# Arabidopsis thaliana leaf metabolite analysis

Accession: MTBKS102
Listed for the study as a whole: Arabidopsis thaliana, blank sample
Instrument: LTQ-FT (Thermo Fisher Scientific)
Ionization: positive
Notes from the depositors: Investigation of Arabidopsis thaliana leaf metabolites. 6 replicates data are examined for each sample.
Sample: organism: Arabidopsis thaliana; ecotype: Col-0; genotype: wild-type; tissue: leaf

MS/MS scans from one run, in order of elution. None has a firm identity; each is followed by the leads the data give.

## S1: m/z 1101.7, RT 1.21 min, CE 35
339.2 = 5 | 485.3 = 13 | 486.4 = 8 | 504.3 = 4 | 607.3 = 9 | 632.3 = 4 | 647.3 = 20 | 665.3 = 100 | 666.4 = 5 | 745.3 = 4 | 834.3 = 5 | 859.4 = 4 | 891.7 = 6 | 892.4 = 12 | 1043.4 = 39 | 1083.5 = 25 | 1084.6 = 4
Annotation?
[M+H]+ of C60H92N8O11; a weak lead is Aureobasidin A, CCC(C)C1NC(=O)C2CCCN2C(=O)C(Cc2ccccc2)N(C)C(=O)C(Cc2ccccc2)NC(=O)C(C(C)C)N(C)C(=O)C(C(C)CC)OC(=O)C(C(C)(C)O)N(C)C(=O)C(CC(C)C)NC(=O)C(C(C)C)N(C)C1=O or something close to it. This scan alone may not settle the call.
Possible structures for C60H92N8O11 [M+H]+ (probability): Aureobasidin A, CCC(C)C1NC(=O)C2CCCN2C(=O)C(Cc2ccccc2)N(C)C(=O)C(Cc2ccccc2)NC(=O)C(C(C)C)N(C)C(=O)C(C(C)CC)OC(=O)C(C(C)(C)O)N(C)C(=O)C(CC(C)C)NC(=O)C(C(C)C)N(C)C1=O (0.52) | none of these (0.48)

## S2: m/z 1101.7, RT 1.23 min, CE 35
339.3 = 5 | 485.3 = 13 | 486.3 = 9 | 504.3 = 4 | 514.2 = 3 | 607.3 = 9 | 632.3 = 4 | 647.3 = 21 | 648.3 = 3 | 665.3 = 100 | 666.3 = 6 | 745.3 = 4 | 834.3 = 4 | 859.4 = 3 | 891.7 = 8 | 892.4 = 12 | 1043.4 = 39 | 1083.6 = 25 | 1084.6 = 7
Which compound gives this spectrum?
[M+H]+ of C60H92N8O11; a weak lead is Aureobasidin A, CCC(C)C1NC(=O)C2CCCN2C(=O)C(Cc2ccccc2)N(C)C(=O)C(Cc2ccccc2)NC(=O)C(C(C)C)N(C)C(=O)C(C(C)CC)OC(=O)C(C(C)(C)O)N(C)C(=O)C(CC(C)C)NC(=O)C(C(C)C)N(C)C1=O or something close to it.
Possible structures for C60H92N8O11 [M+H]+ (probability): Aureobasidin A, CCC(C)C1NC(=O)C2CCCN2C(=O)C(Cc2ccccc2)N(C)C(=O)C(Cc2ccccc2)NC(=O)C(C(C)C)N(C)C(=O)C(C(C)CC)OC(=O)C(C(C)(C)O)N(C)C(=O)C(CC(C)C)NC(=O)C(C(C)C)N(C)C1=O (0.56) | none of these (0.44)

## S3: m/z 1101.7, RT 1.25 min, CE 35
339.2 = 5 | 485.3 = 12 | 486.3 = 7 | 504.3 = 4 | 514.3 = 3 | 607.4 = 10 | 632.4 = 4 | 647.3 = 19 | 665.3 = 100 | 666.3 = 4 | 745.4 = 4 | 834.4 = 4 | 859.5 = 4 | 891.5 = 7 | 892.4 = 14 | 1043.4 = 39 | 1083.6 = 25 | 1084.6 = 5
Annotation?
[M+H]+ of C60H92N8O11; a weak lead is Aureobasidin A, CCC(C)C1NC(=O)C2CCCN2C(=O)C(Cc2ccccc2)N(C)C(=O)C(Cc2ccccc2)NC(=O)C(C(C)C)N(C)C(=O)C(C(C)CC)OC(=O)C(C(C)(C)O)N(C)C(=O)C(CC(C)C)NC(=O)C(C(C)C)N(C)C1=O or something close to it.
Possible structures for C60H92N8O11 [M+H]+ (probability): Aureobasidin A, CCC(C)C1NC(=O)C2CCCN2C(=O)C(Cc2ccccc2)N(C)C(=O)C(Cc2ccccc2)NC(=O)C(C(C)C)N(C)C(=O)C(C(C)CC)OC(=O)C(C(C)(C)O)N(C)C(=O)C(CC(C)C)NC(=O)C(C(C)C)N(C)C1=O (0.56) | none of these (0.44)

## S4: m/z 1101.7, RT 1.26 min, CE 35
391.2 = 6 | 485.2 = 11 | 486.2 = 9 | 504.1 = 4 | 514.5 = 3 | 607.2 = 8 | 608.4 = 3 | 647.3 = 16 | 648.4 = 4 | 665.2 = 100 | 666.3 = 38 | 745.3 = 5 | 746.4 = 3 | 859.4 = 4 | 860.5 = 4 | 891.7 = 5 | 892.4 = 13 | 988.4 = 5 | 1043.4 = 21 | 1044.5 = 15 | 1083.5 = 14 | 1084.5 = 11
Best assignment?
[M+H]+ of C60H92N8O11; a weak lead is Aureobasidin A, CCC(C)C1NC(=O)C2CCCN2C(=O)C(Cc2ccccc2)N(C)C(=O)C(Cc2ccccc2)NC(=O)C(C(C)C)N(C)C(=O)C(C(C)CC)OC(=O)C(C(C)(C)O)N(C)C(=O)C(CC(C)C)NC(=O)C(C(C)C)N(C)C1=O or something close to it. This scan alone may not settle the call.
Possible structures for C60H92N8O11 [M+H]+ (probability): Aureobasidin A, CCC(C)C1NC(=O)C2CCCN2C(=O)C(Cc2ccccc2)N(C)C(=O)C(Cc2ccccc2)NC(=O)C(C(C)C)N(C)C(=O)C(C(C)CC)OC(=O)C(C(C)(C)O)N(C)C(=O)C(CC(C)C)NC(=O)C(C(C)C)N(C)C1=O (0.52) | none of these (0.48)

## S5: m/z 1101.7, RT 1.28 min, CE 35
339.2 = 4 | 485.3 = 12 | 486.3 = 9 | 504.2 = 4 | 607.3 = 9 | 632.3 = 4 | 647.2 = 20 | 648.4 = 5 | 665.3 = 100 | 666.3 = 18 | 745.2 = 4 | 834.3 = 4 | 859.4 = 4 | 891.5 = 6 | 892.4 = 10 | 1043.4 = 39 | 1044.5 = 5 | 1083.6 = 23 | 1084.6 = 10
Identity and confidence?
[M+H]+ of C60H92N8O11; a weak lead is Aureobasidin A, CCC(C)C1NC(=O)C2CCCN2C(=O)C(Cc2ccccc2)N(C)C(=O)C(Cc2ccccc2)NC(=O)C(C(C)C)N(C)C(=O)C(C(C)CC)OC(=O)C(C(C)(C)O)N(C)C(=O)C(CC(C)C)NC(=O)C(C(C)C)N(C)C1=O or something close to it. This scan alone may not settle the call.
Possible structures for C60H92N8O11 [M+H]+ (probability): Aureobasidin A, CCC(C)C1NC(=O)C2CCCN2C(=O)C(Cc2ccccc2)N(C)C(=O)C(Cc2ccccc2)NC(=O)C(C(C)C)N(C)C(=O)C(C(C)CC)OC(=O)C(C(C)(C)O)N(C)C(=O)C(CC(C)C)NC(=O)C(C(C)C)N(C)C1=O (0.52) | CCC(C)C1OC(=O)C(C(C)(C)O)N(C)C(=O)C(CC(C)C)NC(=O)C(C(C)C)N(C)C(=O)C(CC(C)C)NC(=O)C2CCCN2C(=O)C(Cc2ccccc2)N(C)C(=O)C(Cc2ccccc2)NC(=O)C(C(C)C)N(C)C1=O (0.09) | CCC(C)C1NC(=O)C2CCCN2C(=O)C(Cc2ccccc2)N(C)C(=O)C(Cc2ccccc2)NC(=O)C(C(C)C)N(C)C(=O)C(C(C)CC)OC(=O)C(C(C)CO)N(C)C(=O)C(CC(C)C)NC(=O)C(C(C)C)N(C)C1=O (0.05) | CCC(C)C1NC(=O)C2CCCN2C(=O)C(Cc2ccccc2)N(C)C(=O)C(Cc2ccccc2)NC(=O)C(C(C)C)N(C)C(=O)C(C(C)CC)OC(=O)C(C(O)CC)N(C)C(=O)C(CC(C)C)NC(=O)C(C(C)C)N(C)C1=O (0.04) | none of these (0.30)

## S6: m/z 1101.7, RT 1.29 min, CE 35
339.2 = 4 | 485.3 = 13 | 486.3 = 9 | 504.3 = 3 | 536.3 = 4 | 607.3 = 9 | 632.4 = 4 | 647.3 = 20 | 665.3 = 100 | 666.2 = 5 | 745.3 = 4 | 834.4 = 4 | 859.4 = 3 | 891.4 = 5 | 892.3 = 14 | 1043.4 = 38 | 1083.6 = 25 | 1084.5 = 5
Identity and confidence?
[M+H]+ of C60H92N8O11; a weak lead is Aureobasidin A, CCC(C)C1NC(=O)C2CCCN2C(=O)C(Cc2ccccc2)N(C)C(=O)C(Cc2ccccc2)NC(=O)C(C(C)C)N(C)C(=O)C(C(C)CC)OC(=O)C(C(C)(C)O)N(C)C(=O)C(CC(C)C)NC(=O)C(C(C)C)N(C)C1=O or something close to it. This scan alone may not settle the call.
Possible structures for C60H92N8O11 [M+H]+ (probability): Aureobasidin A, CCC(C)C1NC(=O)C2CCCN2C(=O)C(Cc2ccccc2)N(C)C(=O)C(Cc2ccccc2)NC(=O)C(C(C)C)N(C)C(=O)C(C(C)CC)OC(=O)C(C(C)(C)O)N(C)C(=O)C(CC(C)C)NC(=O)C(C(C)C)N(C)C1=O (0.52) | CCC(C)C1OC(=O)C(C(C)(C)O)N(C)C(=O)C(CC(C)C)NC(=O)C(C(C)C)N(C)C(=O)C(CC(C)C)NC(=O)C2CCCN2C(=O)C(Cc2ccccc2)N(C)C(=O)C(Cc2ccccc2)NC(=O)C(C(C)C)N(C)C1=O (0.09) | CCC(C)C1NC(=O)C2CCCN2C(=O)C(Cc2ccccc2)N(C)C(=O)C(Cc2ccccc2)NC(=O)C(C(C)C)N(C)C(=O)C(C(C)CC)OC(=O)C(C(C)CO)N(C)C(=O)C(CC(C)C)NC(=O)C(C(C)C)N(C)C1=O (0.05) | CCC(C)C1NC(=O)C2CCCN2C(=O)C(Cc2ccccc2)N(C)C(=O)C(Cc2ccccc2)NC(=O)C(C(C)C)N(C)C(=O)C(C(C)CC)OC(=O)C(C(O)CC)N(C)C(=O)C(CC(C)C)NC(=O)C(C(C)C)N(C)C1=O (0.04) | none of these (0.30)

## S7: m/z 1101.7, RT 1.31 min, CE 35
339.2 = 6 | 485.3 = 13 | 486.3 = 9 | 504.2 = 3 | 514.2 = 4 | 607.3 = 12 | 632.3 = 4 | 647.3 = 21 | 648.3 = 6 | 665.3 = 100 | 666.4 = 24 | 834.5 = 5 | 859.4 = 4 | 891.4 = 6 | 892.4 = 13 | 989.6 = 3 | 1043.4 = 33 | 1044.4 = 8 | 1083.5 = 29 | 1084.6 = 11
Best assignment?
[M+H]+ of C60H92N8O11; a weak lead is Aureobasidin A, CCC(C)C1NC(=O)C2CCCN2C(=O)C(Cc2ccccc2)N(C)C(=O)C(Cc2ccccc2)NC(=O)C(C(C)C)N(C)C(=O)C(C(C)CC)OC(=O)C(C(C)(C)O)N(C)C(=O)C(CC(C)C)NC(=O)C(C(C)C)N(C)C1=O or something close to it. This scan alone may not settle the call.
Possible structures for C60H92N8O11 [M+H]+ (probability): Aureobasidin A, CCC(C)C1NC(=O)C2CCCN2C(=O)C(Cc2ccccc2)N(C)C(=O)C(Cc2ccccc2)NC(=O)C(C(C)C)N(C)C(=O)C(C(C)CC)OC(=O)C(C(C)(C)O)N(C)C(=O)C(CC(C)C)NC(=O)C(C(C)C)N(C)C1=O (0.52) | CCC(C)C1OC(=O)C(C(C)(C)O)N(C)C(=O)C(CC(C)C)NC(=O)C(C(C)C)N(C)C(=O)C(CC(C)C)NC(=O)C2CCCN2C(=O)C(Cc2ccccc2)N(C)C(=O)C(Cc2ccccc2)NC(=O)C(C(C)C)N(C)C1=O (0.09) | CCC(C)C1NC(=O)C2CCCN2C(=O)C(Cc2ccccc2)N(C)C(=O)C(Cc2ccccc2)NC(=O)C(C(C)C)N(C)C(=O)C(C(C)CC)OC(=O)C(C(C)CO)N(C)C(=O)C(CC(C)C)NC(=O)C(C(C)C)N(C)C1=O (0.05) | CCC(C)C1NC(=O)C2CCCN2C(=O)C(Cc2ccccc2)N(C)C(=O)C(Cc2ccccc2)NC(=O)C(C(C)C)N(C)C(=O)C(C(C)CC)OC(=O)C(C(O)CC)N(C)C(=O)C(CC(C)C)NC(=O)C(C(C)C)N(C)C1=O (0.04) | none of these (0.30)

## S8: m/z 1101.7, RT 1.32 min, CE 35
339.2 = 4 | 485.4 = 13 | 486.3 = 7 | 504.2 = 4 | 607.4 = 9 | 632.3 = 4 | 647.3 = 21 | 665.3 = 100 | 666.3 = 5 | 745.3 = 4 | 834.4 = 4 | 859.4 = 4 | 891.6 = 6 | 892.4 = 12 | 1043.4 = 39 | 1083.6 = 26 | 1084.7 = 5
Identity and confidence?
[M+H]+ of C60H92N8O11; a weak lead is Aureobasidin A, CCC(C)C1NC(=O)C2CCCN2C(=O)C(Cc2ccccc2)N(C)C(=O)C(Cc2ccccc2)NC(=O)C(C(C)C)N(C)C(=O)C(C(C)CC)OC(=O)C(C(C)(C)O)N(C)C(=O)C(CC(C)C)NC(=O)C(C(C)C)N(C)C1=O or something close to it. This scan alone may not settle the call.
Possible structures for C60H92N8O11 [M+H]+ (probability): Aureobasidin A, CCC(C)C1NC(=O)C2CCCN2C(=O)C(Cc2ccccc2)N(C)C(=O)C(Cc2ccccc2)NC(=O)C(C(C)C)N(C)C(=O)C(C(C)CC)OC(=O)C(C(C)(C)O)N(C)C(=O)C(CC(C)C)NC(=O)C(C(C)C)N(C)C1=O (0.52) | CCC(C)C1OC(=O)C(C(C)(C)O)N(C)C(=O)C(CC(C)C)NC(=O)C(C(C)C)N(C)C(=O)C(CC(C)C)NC(=O)C2CCCN2C(=O)C(Cc2ccccc2)N(C)C(=O)C(Cc2ccccc2)NC(=O)C(C(C)C)N(C)C1=O (0.09) | CCC(C)C1NC(=O)C2CCCN2C(=O)C(Cc2ccccc2)N(C)C(=O)C(Cc2ccccc2)NC(=O)C(C(C)C)N(C)C(=O)C(C(C)CC)OC(=O)C(C(C)CO)N(C)C(=O)C(CC(C)C)NC(=O)C(C(C)C)N(C)C1=O (0.05) | CCC(C)C1NC(=O)C2CCCN2C(=O)C(Cc2ccccc2)N(C)C(=O)C(Cc2ccccc2)NC(=O)C(C(C)C)N(C)C(=O)C(C(C)CC)OC(=O)C(C(O)CC)N(C)C(=O)C(CC(C)C)NC(=O)C(C(C)C)N(C)C1=O (0.04) | none of these (0.30)

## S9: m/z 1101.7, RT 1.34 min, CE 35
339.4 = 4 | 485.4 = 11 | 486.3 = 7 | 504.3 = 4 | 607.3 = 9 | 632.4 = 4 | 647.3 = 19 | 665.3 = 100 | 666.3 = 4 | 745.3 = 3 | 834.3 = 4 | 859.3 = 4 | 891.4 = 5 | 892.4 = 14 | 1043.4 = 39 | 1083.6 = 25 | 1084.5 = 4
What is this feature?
[M+H]+ of C60H92N8O11; a weak lead is Aureobasidin A, CCC(C)C1NC(=O)C2CCCN2C(=O)C(Cc2ccccc2)N(C)C(=O)C(Cc2ccccc2)NC(=O)C(C(C)C)N(C)C(=O)C(C(C)CC)OC(=O)C(C(C)(C)O)N(C)C(=O)C(CC(C)C)NC(=O)C(C(C)C)N(C)C1=O or something close to it. This scan alone may not settle the call.
Possible structures for C60H92N8O11 [M+H]+ (probability): Aureobasidin A, CCC(C)C1NC(=O)C2CCCN2C(=O)C(Cc2ccccc2)N(C)C(=O)C(Cc2ccccc2)NC(=O)C(C(C)C)N(C)C(=O)C(C(C)CC)OC(=O)C(C(C)(C)O)N(C)C(=O)C(CC(C)C)NC(=O)C(C(C)C)N(C)C1=O (0.52) | CCC(C)C1OC(=O)C(C(C)(C)O)N(C)C(=O)C(CC(C)C)NC(=O)C(C(C)C)N(C)C(=O)C(CC(C)C)NC(=O)C2CCCN2C(=O)C(Cc2ccccc2)N(C)C(=O)C(Cc2ccccc2)NC(=O)C(C(C)C)N(C)C1=O (0.09) | CCC(C)C1NC(=O)C2CCCN2C(=O)C(Cc2ccccc2)N(C)C(=O)C(Cc2ccccc2)NC(=O)C(C(C)C)N(C)C(=O)C(C(C)CC)OC(=O)C(C(C)CO)N(C)C(=O)C(CC(C)C)NC(=O)C(C(C)C)N(C)C1=O (0.05) | CCC(C)C1NC(=O)C2CCCN2C(=O)C(Cc2ccccc2)N(C)C(=O)C(Cc2ccccc2)NC(=O)C(C(C)C)N(C)C(=O)C(C(C)CC)OC(=O)C(C(O)CC)N(C)C(=O)C(CC(C)C)NC(=O)C(C(C)C)N(C)C1=O (0.04) | none of these (0.30)

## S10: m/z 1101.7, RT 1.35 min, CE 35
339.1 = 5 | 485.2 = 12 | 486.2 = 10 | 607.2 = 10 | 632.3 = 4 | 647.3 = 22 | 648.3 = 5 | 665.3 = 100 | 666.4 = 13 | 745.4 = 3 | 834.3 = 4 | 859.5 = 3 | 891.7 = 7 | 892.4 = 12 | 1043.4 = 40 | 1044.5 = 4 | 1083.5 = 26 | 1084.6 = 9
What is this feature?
[M+H]+ of C60H92N8O11; a weak lead is Aureobasidin A, CCC(C)C1NC(=O)C2CCCN2C(=O)C(Cc2ccccc2)N(C)C(=O)C(Cc2ccccc2)NC(=O)C(C(C)C)N(C)C(=O)C(C(C)CC)OC(=O)C(C(C)(C)O)N(C)C(=O)C(CC(C)C)NC(=O)C(C(C)C)N(C)C1=O or something close to it. This scan alone may not settle the call.
Possible structures for C60H92N8O11 [M+H]+ (probability): Aureobasidin A, CCC(C)C1NC(=O)C2CCCN2C(=O)C(Cc2ccccc2)N(C)C(=O)C(Cc2ccccc2)NC(=O)C(C(C)C)N(C)C(=O)C(C(C)CC)OC(=O)C(C(C)(C)O)N(C)C(=O)C(CC(C)C)NC(=O)C(C(C)C)N(C)C1=O (0.52) | CCC(C)C1OC(=O)C(C(C)(C)O)N(C)C(=O)C(CC(C)C)NC(=O)C(C(C)C)N(C)C(=O)C(CC(C)C)NC(=O)C2CCCN2C(=O)C(Cc2ccccc2)N(C)C(=O)C(Cc2ccccc2)NC(=O)C(C(C)C)N(C)C1=O (0.09) | CCC(C)C1NC(=O)C2CCCN2C(=O)C(Cc2ccccc2)N(C)C(=O)C(Cc2ccccc2)NC(=O)C(C(C)C)N(C)C(=O)C(C(C)CC)OC(=O)C(C(C)CO)N(C)C(=O)C(CC(C)C)NC(=O)C(C(C)C)N(C)C1=O (0.05) | CCC(C)C1NC(=O)C2CCCN2C(=O)C(Cc2ccccc2)N(C)C(=O)C(Cc2ccccc2)NC(=O)C(C(C)C)N(C)C(=O)C(C(C)CC)OC(=O)C(C(O)CC)N(C)C(=O)C(CC(C)C)NC(=O)C(C(C)C)N(C)C1=O (0.04) | none of these (0.30)

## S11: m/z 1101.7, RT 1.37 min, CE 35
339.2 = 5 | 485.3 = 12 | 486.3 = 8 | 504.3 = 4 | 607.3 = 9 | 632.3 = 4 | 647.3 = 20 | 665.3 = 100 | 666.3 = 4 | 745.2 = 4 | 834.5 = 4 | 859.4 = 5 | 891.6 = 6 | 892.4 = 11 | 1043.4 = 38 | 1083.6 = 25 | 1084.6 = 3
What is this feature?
[M+H]+ of C60H92N8O11; a weak lead is Aureobasidin A, CCC(C)C1NC(=O)C2CCCN2C(=O)C(Cc2ccccc2)N(C)C(=O)C(Cc2ccccc2)NC(=O)C(C(C)C)N(C)C(=O)C(C(C)CC)OC(=O)C(C(C)(C)O)N(C)C(=O)C(CC(C)C)NC(=O)C(C(C)C)N(C)C1=O or something close to it. This scan alone may not settle the call.
Possible structures for C60H92N8O11 [M+H]+ (probability): Aureobasidin A, CCC(C)C1NC(=O)C2CCCN2C(=O)C(Cc2ccccc2)N(C)C(=O)C(Cc2ccccc2)NC(=O)C(C(C)C)N(C)C(=O)C(C(C)CC)OC(=O)C(C(C)(C)O)N(C)C(=O)C(CC(C)C)NC(=O)C(C(C)C)N(C)C1=O (0.52) | CCC(C)C1OC(=O)C(C(C)(C)O)N(C)C(=O)C(CC(C)C)NC(=O)C(C(C)C)N(C)C(=O)C(CC(C)C)NC(=O)C2CCCN2C(=O)C(Cc2ccccc2)N(C)C(=O)C(Cc2ccccc2)NC(=O)C(C(C)C)N(C)C1=O (0.09) | CCC(C)C1NC(=O)C2CCCN2C(=O)C(Cc2ccccc2)N(C)C(=O)C(Cc2ccccc2)NC(=O)C(C(C)C)N(C)C(=O)C(C(C)CC)OC(=O)C(C(C)CO)N(C)C(=O)C(CC(C)C)NC(=O)C(C(C)C)N(C)C1=O (0.05) | CCC(C)C1NC(=O)C2CCCN2C(=O)C(Cc2ccccc2)N(C)C(=O)C(Cc2ccccc2)NC(=O)C(C(C)C)N(C)C(=O)C(C(C)CC)OC(=O)C(C(O)CC)N(C)C(=O)C(CC(C)C)NC(=O)C(C(C)C)N(C)C1=O (0.04) | none of these (0.30)

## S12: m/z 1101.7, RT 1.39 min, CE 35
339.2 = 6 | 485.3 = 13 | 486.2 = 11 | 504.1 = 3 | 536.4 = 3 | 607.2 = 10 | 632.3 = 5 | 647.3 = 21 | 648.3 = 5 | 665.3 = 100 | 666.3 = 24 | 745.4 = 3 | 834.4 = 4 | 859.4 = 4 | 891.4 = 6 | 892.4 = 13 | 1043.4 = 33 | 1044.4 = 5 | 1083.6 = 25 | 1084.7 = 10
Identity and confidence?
[M+H]+ of C60H92N8O11; a weak lead is Aureobasidin A, CCC(C)C1NC(=O)C2CCCN2C(=O)C(Cc2ccccc2)N(C)C(=O)C(Cc2ccccc2)NC(=O)C(C(C)C)N(C)C(=O)C(C(C)CC)OC(=O)C(C(C)(C)O)N(C)C(=O)C(CC(C)C)NC(=O)C(C(C)C)N(C)C1=O or something close to it. This scan alone may not settle the call.
Possible structures for C60H92N8O11 [M+H]+ (probability): Aureobasidin A, CCC(C)C1NC(=O)C2CCCN2C(=O)C(Cc2ccccc2)N(C)C(=O)C(Cc2ccccc2)NC(=O)C(C(C)C)N(C)C(=O)C(C(C)CC)OC(=O)C(C(C)(C)O)N(C)C(=O)C(CC(C)C)NC(=O)C(C(C)C)N(C)C1=O (0.52) | CCC(C)C1OC(=O)C(C(C)(C)O)N(C)C(=O)C(CC(C)C)NC(=O)C(C(C)C)N(C)C(=O)C(CC(C)C)NC(=O)C2CCCN2C(=O)C(Cc2ccccc2)N(C)C(=O)C(Cc2ccccc2)NC(=O)C(C(C)C)N(C)C1=O (0.09) | CCC(C)C1NC(=O)C2CCCN2C(=O)C(Cc2ccccc2)N(C)C(=O)C(Cc2ccccc2)NC(=O)C(C(C)C)N(C)C(=O)C(C(C)CC)OC(=O)C(C(C)CO)N(C)C(=O)C(CC(C)C)NC(=O)C(C(C)C)N(C)C1=O (0.05) | CCC(C)C1NC(=O)C2CCCN2C(=O)C(Cc2ccccc2)N(C)C(=O)C(Cc2ccccc2)NC(=O)C(C(C)C)N(C)C(=O)C(C(C)CC)OC(=O)C(C(O)CC)N(C)C(=O)C(CC(C)C)NC(=O)C(C(C)C)N(C)C1=O (0.04) | none of these (0.30)

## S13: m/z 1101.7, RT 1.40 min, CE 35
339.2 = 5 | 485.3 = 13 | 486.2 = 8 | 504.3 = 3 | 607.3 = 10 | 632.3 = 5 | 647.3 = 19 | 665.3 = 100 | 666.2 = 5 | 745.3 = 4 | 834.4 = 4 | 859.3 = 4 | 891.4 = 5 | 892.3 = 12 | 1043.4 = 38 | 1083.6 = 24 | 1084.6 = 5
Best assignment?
[M+H]+ of C60H92N8O11; a weak lead is Aureobasidin A, CCC(C)C1NC(=O)C2CCCN2C(=O)C(Cc2ccccc2)N(C)C(=O)C(Cc2ccccc2)NC(=O)C(C(C)C)N(C)C(=O)C(C(C)CC)OC(=O)C(C(C)(C)O)N(C)C(=O)C(CC(C)C)NC(=O)C(C(C)C)N(C)C1=O or something close to it. This scan alone may not settle the call.
Possible structures for C60H92N8O11 [M+H]+ (probability): Aureobasidin A, CCC(C)C1NC(=O)C2CCCN2C(=O)C(Cc2ccccc2)N(C)C(=O)C(Cc2ccccc2)NC(=O)C(C(C)C)N(C)C(=O)C(C(C)CC)OC(=O)C(C(C)(C)O)N(C)C(=O)C(CC(C)C)NC(=O)C(C(C)C)N(C)C1=O (0.52) | CCC(C)C1OC(=O)C(C(C)(C)O)N(C)C(=O)C(CC(C)C)NC(=O)C(C(C)C)N(C)C(=O)C(CC(C)C)NC(=O)C2CCCN2C(=O)C(Cc2ccccc2)N(C)C(=O)C(Cc2ccccc2)NC(=O)C(C(C)C)N(C)C1=O (0.09) | CCC(C)C1NC(=O)C2CCCN2C(=O)C(Cc2ccccc2)N(C)C(=O)C(Cc2ccccc2)NC(=O)C(C(C)C)N(C)C(=O)C(C(C)CC)OC(=O)C(C(C)CO)N(C)C(=O)C(CC(C)C)NC(=O)C(C(C)C)N(C)C1=O (0.05) | CCC(C)C1NC(=O)C2CCCN2C(=O)C(Cc2ccccc2)N(C)C(=O)C(Cc2ccccc2)NC(=O)C(C(C)C)N(C)C(=O)C(C(C)CC)OC(=O)C(C(O)CC)N(C)C(=O)C(CC(C)C)NC(=O)C(C(C)C)N(C)C1=O (0.04) | none of these (0.30)

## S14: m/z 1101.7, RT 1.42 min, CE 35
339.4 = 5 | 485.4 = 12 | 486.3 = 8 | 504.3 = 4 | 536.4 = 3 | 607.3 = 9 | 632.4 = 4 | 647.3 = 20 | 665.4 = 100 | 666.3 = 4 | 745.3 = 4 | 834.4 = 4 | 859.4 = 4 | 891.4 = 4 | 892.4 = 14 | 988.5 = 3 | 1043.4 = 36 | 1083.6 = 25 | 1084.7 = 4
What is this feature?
[M+H]+ of C60H92N8O11; a weak lead is Aureobasidin A, CCC(C)C1NC(=O)C2CCCN2C(=O)C(Cc2ccccc2)N(C)C(=O)C(Cc2ccccc2)NC(=O)C(C(C)C)N(C)C(=O)C(C(C)CC)OC(=O)C(C(C)(C)O)N(C)C(=O)C(CC(C)C)NC(=O)C(C(C)C)N(C)C1=O or something close to it. This scan alone may not settle the call.
Possible structures for C60H92N8O11 [M+H]+ (probability): Aureobasidin A, CCC(C)C1NC(=O)C2CCCN2C(=O)C(Cc2ccccc2)N(C)C(=O)C(Cc2ccccc2)NC(=O)C(C(C)C)N(C)C(=O)C(C(C)CC)OC(=O)C(C(C)(C)O)N(C)C(=O)C(CC(C)C)NC(=O)C(C(C)C)N(C)C1=O (0.52) | CCC(C)C1OC(=O)C(C(C)(C)O)N(C)C(=O)C(CC(C)C)NC(=O)C(C(C)C)N(C)C(=O)C(CC(C)C)NC(=O)C2CCCN2C(=O)C(Cc2ccccc2)N(C)C(=O)C(Cc2ccccc2)NC(=O)C(C(C)C)N(C)C1=O (0.09) | CCC(C)C1NC(=O)C2CCCN2C(=O)C(Cc2ccccc2)N(C)C(=O)C(Cc2ccccc2)NC(=O)C(C(C)C)N(C)C(=O)C(C(C)CC)OC(=O)C(C(C)CO)N(C)C(=O)C(CC(C)C)NC(=O)C(C(C)C)N(C)C1=O (0.05) | CCC(C)C1NC(=O)C2CCCN2C(=O)C(Cc2ccccc2)N(C)C(=O)C(Cc2ccccc2)NC(=O)C(C(C)C)N(C)C(=O)C(C(C)CC)OC(=O)C(C(O)CC)N(C)C(=O)C(CC(C)C)NC(=O)C(C(C)C)N(C)C1=O (0.04) | none of these (0.30)

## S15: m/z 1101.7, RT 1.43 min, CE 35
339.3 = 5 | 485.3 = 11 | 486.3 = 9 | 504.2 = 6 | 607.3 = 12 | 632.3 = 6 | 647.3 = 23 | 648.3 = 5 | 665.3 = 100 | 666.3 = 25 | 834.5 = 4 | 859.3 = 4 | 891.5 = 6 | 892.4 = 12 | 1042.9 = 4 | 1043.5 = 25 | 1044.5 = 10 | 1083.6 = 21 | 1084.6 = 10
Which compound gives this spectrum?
[M+H]+ of C60H92N8O11; a weak lead is Aureobasidin A, CCC(C)C1NC(=O)C2CCCN2C(=O)C(Cc2ccccc2)N(C)C(=O)C(Cc2ccccc2)NC(=O)C(C(C)C)N(C)C(=O)C(C(C)CC)OC(=O)C(C(C)(C)O)N(C)C(=O)C(CC(C)C)NC(=O)C(C(C)C)N(C)C1=O or something close to it. This scan alone may not settle the call.
Possible structures for C60H92N8O11 [M+H]+ (probability): Aureobasidin A, CCC(C)C1NC(=O)C2CCCN2C(=O)C(Cc2ccccc2)N(C)C(=O)C(Cc2ccccc2)NC(=O)C(C(C)C)N(C)C(=O)C(C(C)CC)OC(=O)C(C(C)(C)O)N(C)C(=O)C(CC(C)C)NC(=O)C(C(C)C)N(C)C1=O (0.52) | CCC(C)C1OC(=O)C(C(C)(C)O)N(C)C(=O)C(CC(C)C)NC(=O)C(C(C)C)N(C)C(=O)C(CC(C)C)NC(=O)C2CCCN2C(=O)C(Cc2ccccc2)N(C)C(=O)C(Cc2ccccc2)NC(=O)C(C(C)C)N(C)C1=O (0.09) | CCC(C)C1NC(=O)C2CCCN2C(=O)C(Cc2ccccc2)N(C)C(=O)C(Cc2ccccc2)NC(=O)C(C(C)C)N(C)C(=O)C(C(C)CC)OC(=O)C(C(C)CO)N(C)C(=O)C(CC(C)C)NC(=O)C(C(C)C)N(C)C1=O (0.05) | CCC(C)C1NC(=O)C2CCCN2C(=O)C(Cc2ccccc2)N(C)C(=O)C(Cc2ccccc2)NC(=O)C(C(C)C)N(C)C(=O)C(C(C)CC)OC(=O)C(C(O)CC)N(C)C(=O)C(CC(C)C)NC(=O)C(C(C)C)N(C)C1=O (0.04) | none of these (0.30)
